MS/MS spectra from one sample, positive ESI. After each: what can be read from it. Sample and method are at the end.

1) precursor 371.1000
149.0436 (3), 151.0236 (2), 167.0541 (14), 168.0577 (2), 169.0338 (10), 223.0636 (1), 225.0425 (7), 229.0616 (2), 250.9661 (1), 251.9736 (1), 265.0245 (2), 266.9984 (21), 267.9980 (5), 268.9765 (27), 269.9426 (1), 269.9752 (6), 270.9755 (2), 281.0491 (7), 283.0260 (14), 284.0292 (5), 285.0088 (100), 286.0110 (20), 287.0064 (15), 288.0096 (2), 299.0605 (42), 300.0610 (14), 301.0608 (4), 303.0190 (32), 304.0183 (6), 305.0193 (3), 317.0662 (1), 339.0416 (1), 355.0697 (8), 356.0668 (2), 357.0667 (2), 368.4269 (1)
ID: Likely siloxane background ion. Confidence 0.95. Retention time: 579 s.

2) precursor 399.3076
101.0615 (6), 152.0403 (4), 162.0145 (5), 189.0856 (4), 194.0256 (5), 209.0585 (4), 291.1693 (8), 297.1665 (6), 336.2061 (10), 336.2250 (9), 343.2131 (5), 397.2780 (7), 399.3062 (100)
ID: Best ion formula, uncertain: C21H44NaO5+. This ion alone may not settle the call. Retention time: 584 s.

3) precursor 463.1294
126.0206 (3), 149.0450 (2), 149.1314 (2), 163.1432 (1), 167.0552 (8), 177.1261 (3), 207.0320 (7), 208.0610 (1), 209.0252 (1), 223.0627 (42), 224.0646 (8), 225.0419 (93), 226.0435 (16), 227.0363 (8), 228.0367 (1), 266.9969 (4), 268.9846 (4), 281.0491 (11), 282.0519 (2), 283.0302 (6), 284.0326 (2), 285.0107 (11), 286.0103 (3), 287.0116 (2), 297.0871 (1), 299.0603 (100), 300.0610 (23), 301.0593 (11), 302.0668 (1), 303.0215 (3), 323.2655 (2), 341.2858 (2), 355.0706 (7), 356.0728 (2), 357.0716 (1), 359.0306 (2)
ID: No formula scored well. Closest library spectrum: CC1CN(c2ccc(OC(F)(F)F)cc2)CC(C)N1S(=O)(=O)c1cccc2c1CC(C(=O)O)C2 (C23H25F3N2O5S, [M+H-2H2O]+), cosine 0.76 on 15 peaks; too weak to name it. Retention time: 546 s.

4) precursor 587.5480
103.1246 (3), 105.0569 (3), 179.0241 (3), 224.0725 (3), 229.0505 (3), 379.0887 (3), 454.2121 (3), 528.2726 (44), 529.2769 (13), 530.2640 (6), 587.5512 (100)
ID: The ion is C36H72N2NaO2+. This ion alone may not settle the call. Retention time: 566 s.

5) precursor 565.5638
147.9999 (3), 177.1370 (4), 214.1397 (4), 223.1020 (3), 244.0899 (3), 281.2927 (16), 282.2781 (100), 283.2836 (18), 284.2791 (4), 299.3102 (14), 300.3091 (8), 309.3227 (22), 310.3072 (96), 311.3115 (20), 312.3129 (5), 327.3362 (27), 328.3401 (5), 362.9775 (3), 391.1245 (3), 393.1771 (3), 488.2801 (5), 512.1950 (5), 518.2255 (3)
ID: The ion is C36H73N2O2+. This scan alone may not settle the call. Much of the strong signal is not assigned to this ion. Retention time: 553 s.

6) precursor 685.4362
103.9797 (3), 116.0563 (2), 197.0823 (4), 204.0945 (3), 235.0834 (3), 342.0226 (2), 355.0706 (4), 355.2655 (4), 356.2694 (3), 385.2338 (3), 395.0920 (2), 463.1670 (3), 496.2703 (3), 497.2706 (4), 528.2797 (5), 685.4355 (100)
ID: Best ion formula, uncertain: C42H63NaO4P+. This ion alone may not settle the call. Retention time: 604 s.

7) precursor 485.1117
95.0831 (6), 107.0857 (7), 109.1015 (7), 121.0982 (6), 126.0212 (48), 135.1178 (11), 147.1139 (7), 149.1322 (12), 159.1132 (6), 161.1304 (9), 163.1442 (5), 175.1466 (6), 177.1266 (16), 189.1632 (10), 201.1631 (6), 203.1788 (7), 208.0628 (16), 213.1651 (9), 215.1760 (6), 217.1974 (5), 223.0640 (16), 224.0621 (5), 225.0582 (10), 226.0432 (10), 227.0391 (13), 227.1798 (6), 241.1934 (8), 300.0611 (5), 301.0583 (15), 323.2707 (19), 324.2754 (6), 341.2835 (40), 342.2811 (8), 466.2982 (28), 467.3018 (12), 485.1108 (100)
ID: Best ion formula, uncertain: C23H21F3N2NaO3S+. This ion alone may not settle the call. Confidence 0.89. Retention time: 548 s.
Peak assignments: 109.1015 C8H13+ | 126.0212 C2H8NO3S+ | 135.1178 C7H16FO+ | 149.1322 C11H17+ | 177.1266 C12H17O+ | 201.1631 C15H21+ | 225.0582 C11H13O3S+ | 485.1108 C23H21F3N2NaO3S+ (precursor)

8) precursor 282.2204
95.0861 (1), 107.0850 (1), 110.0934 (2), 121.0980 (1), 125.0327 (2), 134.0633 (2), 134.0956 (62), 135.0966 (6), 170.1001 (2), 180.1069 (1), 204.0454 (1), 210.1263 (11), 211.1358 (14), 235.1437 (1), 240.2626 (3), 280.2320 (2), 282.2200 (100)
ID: [M+H]+ of C20H27N; best candidate, uncertain: N-phenyl-4-(2,4,4-trimethylpentan-2-yl)aniline, CC(C)(C)CC(C)(C)c1ccc(Nc2ccccc2)cc1. Confidence 0.56. Retention time: 589 s.
Possible structures for C20H27N [M+H]+ (probability): N-phenyl-4-(2,4,4-trimethylpentan-2-yl)aniline, CC(C)(C)CC(C)(C)c1ccc(Nc2ccccc2)cc1, p=0.56 | DBDPA, CC(C)(C)c1ccc(Nc2ccc(C(C)(C)C)cc2)cc1, p=0.10 | 4-(2-methylheptan-2-yl)-N-phenylaniline, CCCCCC(C)(C)c1ccc(Nc2ccccc2)cc1, p=0.06 | other, p=0.28
Peak assignments: 134.0956 C9H12N+ | 210.1263 C15H16N+ loss of C5H12 | 211.1358 C15H17N+• | 282.2200 C20H28N+ (precursor)

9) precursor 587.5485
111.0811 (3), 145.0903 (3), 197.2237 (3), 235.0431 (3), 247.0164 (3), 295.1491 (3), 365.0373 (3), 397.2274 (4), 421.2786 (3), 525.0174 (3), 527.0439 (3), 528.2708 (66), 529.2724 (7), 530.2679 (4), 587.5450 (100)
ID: The ion is C36H72N2NaO2+. This ion alone may not settle the call. Retention time: 601 s.

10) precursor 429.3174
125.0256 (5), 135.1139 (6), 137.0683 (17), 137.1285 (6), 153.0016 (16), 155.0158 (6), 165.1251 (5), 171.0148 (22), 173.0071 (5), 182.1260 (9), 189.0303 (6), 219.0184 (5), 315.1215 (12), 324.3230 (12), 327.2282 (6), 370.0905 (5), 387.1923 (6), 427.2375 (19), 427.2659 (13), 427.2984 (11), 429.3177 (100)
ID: Best ion formula, uncertain: C22H46NaO6+. This ion alone may not settle the call. Retention time: 562 s.

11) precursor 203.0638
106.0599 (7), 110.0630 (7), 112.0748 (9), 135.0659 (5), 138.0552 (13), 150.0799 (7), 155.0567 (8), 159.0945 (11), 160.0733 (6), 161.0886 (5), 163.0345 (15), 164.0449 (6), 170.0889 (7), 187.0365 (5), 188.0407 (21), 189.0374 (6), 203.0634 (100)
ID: Best ion formula, uncertain: C11H11N2S+. This scan alone may not settle the call. Retention time: 597 s.

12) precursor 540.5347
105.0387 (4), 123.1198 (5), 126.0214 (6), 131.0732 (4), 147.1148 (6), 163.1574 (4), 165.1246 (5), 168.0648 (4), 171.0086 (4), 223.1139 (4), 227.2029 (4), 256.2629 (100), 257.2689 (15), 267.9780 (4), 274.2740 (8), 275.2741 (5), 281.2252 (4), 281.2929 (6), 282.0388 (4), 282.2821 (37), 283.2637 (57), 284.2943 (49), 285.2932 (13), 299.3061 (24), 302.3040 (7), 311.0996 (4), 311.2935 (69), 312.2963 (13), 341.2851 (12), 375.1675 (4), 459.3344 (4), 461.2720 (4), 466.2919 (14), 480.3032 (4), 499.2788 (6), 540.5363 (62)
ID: Best ion formula, uncertain: C34H70NO3+. This scan alone may not settle the call. Confidence 0.86. Retention time: 589 s.
Peak assignments: 256.2629 C16H34NO+ | 274.2740 C16H36NO2+ | 275.2741 C20H35+ | 283.2637 C18H35O2+ | 284.2943 C18H38NO+ | 302.3040 C18H40NO2+ | 311.2935 C20H39O2+ | 540.5363 C34H70NO3+ (precursor)

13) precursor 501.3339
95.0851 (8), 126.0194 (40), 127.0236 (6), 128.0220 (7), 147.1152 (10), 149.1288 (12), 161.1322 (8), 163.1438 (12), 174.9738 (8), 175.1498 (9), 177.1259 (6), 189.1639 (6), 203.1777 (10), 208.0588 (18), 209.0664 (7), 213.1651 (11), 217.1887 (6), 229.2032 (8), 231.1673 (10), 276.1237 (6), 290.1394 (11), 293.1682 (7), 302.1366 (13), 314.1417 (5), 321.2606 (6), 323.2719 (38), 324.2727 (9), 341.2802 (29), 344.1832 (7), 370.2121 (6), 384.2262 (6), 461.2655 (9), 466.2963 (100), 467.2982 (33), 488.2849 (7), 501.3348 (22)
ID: Likely Taurolithocholic acid, CC(CCC(=O)NCCS(=O)(=O)O)C1CCC2C3CCC4CC(O)CCC4(C)C3CCC12C or a close isomer (C26H45NO5S, [M+NH4]+). Likely class: Steroids and steroid derivatives. Confidence 0.88. Retention time: 553 s.
Possible structures for C26H45NO5S [M+NH4]+ (probability): Taurolithocholic acid, CC(CCC(=O)NCCS(=O)(=O)O)C1CCC2C3CCC4CC(O)CCC4(C)C3CCC12C, p=0.20 | CC(CCC(=O)NCCS(=O)(=O)O)C1CCC2C3CCC4CC(O)CCC4(C)C3CC(C)C12, p=0.03 | other, p=0.77
Peak assignments: 95.0851 C7H11+ | 149.1288 C6H17N2O2+ | 161.1322 C12H17+ | 163.1438 C7H19N2O2+ | 177.1259 C12H17O+ | 189.1639 C14H21+ | 203.1777 C15H23+ | 208.0588 C10H10NO4+ | 314.1417 C15H24NO4S+ | 321.2606 C21H37S+ | 323.2719 C24H35+ | 341.2802 C19H37N2O3+ | 466.2963 C26H44NO4S+ loss of H2O + NH3 | 501.3348 C26H49N2O5S+ (precursor)

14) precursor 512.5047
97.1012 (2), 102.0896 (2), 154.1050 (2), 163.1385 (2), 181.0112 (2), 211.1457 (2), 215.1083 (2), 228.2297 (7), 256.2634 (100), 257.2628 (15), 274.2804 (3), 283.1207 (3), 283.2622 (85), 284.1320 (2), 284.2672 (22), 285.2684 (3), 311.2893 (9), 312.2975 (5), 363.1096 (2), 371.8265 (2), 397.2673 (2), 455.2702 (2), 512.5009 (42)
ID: The ion is C32H66NO3+. This scan alone may not settle the call. Confidence 0.97. Retention time: 561 s.
Peak assignments: 256.2634 C16H34NO+ | 283.2622 C18H35O2+ | 512.5009 C32H66NO3+ (precursor)

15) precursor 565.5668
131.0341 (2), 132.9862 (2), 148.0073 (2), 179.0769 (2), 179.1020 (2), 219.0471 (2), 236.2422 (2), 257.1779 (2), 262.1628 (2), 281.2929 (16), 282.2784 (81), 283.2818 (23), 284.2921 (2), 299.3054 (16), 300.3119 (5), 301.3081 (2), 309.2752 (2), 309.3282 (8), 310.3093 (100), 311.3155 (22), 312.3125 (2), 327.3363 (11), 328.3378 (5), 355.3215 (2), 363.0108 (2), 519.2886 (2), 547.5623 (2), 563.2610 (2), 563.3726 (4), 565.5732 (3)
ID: Likely N-[2-(hexadecanoylamino)ethyl]octadecanamide, CCCCCCCCCCCCCCCCCC(=O)NCCNC(=O)CCCCCCCCCCCCCCC or a close isomer (C36H72N2O2, [M+H]+). Likely class: Fatty Acyls. Confidence 0.72. Retention time: 586 s.
Possible structures for C36H72N2O2 [M+H]+ (probability): N-[2-(hexadecanoylamino)ethyl]octadecanamide, CCCCCCCCCCCCCCCCCC(=O)NCCNC(=O)CCCCCCCCCCCCCCC, p=0.72 | other, p=0.28
Peak assignments: 281.2929 C18H37N2+ | 282.2784 C18H36NO+ | 299.3054 C18H39N2O+ | 310.3093 C20H40NO+ | 327.3363 C20H43N2O+

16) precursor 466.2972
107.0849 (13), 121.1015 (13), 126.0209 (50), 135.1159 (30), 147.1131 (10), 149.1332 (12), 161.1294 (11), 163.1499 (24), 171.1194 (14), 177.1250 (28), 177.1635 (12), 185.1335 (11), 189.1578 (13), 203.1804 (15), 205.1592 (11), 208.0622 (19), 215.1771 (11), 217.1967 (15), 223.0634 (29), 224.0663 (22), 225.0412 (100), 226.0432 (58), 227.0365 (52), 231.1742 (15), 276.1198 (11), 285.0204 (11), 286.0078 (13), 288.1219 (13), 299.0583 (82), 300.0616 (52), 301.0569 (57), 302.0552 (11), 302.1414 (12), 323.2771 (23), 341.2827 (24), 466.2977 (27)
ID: Best ion formula, uncertain: C26H44NO4S+. Retention time: 550 s.

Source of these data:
MS platform: maXis
Run type: blank
Method: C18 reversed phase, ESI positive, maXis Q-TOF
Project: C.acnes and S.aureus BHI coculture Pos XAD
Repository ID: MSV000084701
